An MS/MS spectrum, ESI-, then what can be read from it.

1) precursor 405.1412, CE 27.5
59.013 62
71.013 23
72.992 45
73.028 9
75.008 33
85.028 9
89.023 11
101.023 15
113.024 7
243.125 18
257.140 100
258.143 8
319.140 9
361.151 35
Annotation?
Ion formula C17H25O11-; adduct and structure open.

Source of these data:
Study organism: Causonis japonica
Mass spectrometer: Q Exactive
Data set: Reference metabolome of Causonis japonica, several tissues, redundant spectra removed
